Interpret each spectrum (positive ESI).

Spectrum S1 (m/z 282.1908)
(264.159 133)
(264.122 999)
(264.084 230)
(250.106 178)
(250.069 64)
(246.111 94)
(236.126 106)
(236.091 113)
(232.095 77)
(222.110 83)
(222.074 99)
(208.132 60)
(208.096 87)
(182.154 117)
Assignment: Tentative composition C12H28NO6+. This ion alone may not settle the call. Elutes at 2.4 min.

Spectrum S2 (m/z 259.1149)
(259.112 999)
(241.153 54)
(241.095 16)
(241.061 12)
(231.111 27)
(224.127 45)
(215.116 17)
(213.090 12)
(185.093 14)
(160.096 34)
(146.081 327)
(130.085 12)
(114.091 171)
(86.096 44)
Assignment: Fragments with one fitting formula: 114.091 C6H12NO+, 86.096 C5H12N+. Elutes at 2.4 min.

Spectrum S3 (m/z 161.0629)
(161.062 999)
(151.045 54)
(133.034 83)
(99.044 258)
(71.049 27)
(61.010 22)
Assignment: Tentative composition C7H13O2S+. A better scan would help confirm this. (p = 0.83). Elutes at 0.6 min.
Peak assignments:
  m/z 61.010 C2H5S+ (C5H8O2 lost)
  m/z 71.049 C4H7O+ (C3H6OS lost)
  m/z 99.044 C5H7O2+ (C2H6S lost)
  m/z 161.062 C7H13O2S+ precursor
Ranked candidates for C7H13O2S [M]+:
  [(E)-4-methoxy-4-oxobut-2-enyl]-dimethylsulfanium, COC(=O)C=CC[S+](C)C: 7%
  C=C(C[S+](C)C)C(=O)OC (in silico): 4%
  CC(=O)C(=O)CC[S+](C)C (in silico): 3%
  other: 86%

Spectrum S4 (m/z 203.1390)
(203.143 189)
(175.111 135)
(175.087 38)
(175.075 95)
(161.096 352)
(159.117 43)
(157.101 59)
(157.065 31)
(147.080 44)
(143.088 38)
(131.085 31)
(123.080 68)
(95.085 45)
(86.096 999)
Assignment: C9H19N2O3+; most likely C9H18N2O3 as [M+H]+. No structure assigned. Class: Carboxylic acids and derivatives. (p = 0.84). Elutes at 1.9 min.
Peak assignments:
  m/z 86.096 C5H12N+ (C4H7NO3 lost)
  m/z 95.085 C7H11+ (C2H8N2O3 lost)
  m/z 123.080 C8H11O+ (CH8N2O2 lost)
Ranked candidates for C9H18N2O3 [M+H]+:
  Leu-ala, CC(C)CC(N)C(=O)NC(C)C(=O)O: 14%
  2-[[(2S)-2-aminohexanoyl]amino]propanoic acid, CCCCC(N)C(=O)NC(C)C(=O)O: 7%
  other: 79%

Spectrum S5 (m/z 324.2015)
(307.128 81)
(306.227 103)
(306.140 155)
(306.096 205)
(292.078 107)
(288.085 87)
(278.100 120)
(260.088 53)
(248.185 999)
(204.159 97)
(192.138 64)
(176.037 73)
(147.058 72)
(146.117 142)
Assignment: Fragments with one fitting formula: 146.117 C7H16NO2+. Candidate ion formulas, none certain: C14H30NO7+ 0.11. Elutes at 2.0 min.

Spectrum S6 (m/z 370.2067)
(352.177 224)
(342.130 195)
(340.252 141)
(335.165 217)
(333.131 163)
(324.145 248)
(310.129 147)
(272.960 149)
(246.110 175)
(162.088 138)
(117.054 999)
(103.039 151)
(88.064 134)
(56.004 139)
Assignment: Fragments with one fitting formula: 117.054 C5H9O3+, 103.039 C4H7O3+. Elutes at 3.4 min.

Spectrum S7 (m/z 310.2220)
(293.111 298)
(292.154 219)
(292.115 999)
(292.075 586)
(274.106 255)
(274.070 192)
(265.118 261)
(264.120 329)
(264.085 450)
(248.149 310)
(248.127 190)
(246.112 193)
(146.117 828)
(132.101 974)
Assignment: Fragments with one fitting formula: 146.117 C7H16NO2+, 132.101 C6H14NO2+. Elutes at 2.0 min.

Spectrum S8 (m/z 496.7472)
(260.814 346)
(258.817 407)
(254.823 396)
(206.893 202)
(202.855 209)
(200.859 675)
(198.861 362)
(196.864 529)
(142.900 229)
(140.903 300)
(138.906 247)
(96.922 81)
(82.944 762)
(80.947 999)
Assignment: Likely inorganic or metal-containing ion. (p = 0.80). Elutes at 0.6 min.

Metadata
Source given for the study: environmental samples
Acquired on: LTQ Orbitrap Elite
Preparation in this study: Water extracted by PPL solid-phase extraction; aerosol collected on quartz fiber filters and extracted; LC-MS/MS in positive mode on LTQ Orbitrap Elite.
Method: LC-MS/MS positive mode, LTQ Orbitrap Elite
Latitude and longitude as deposited: 32.63 N, 117.14 W
Setting: surf zone
Material: seawater or river water
Extract: PPL solid-phase extraction
Project: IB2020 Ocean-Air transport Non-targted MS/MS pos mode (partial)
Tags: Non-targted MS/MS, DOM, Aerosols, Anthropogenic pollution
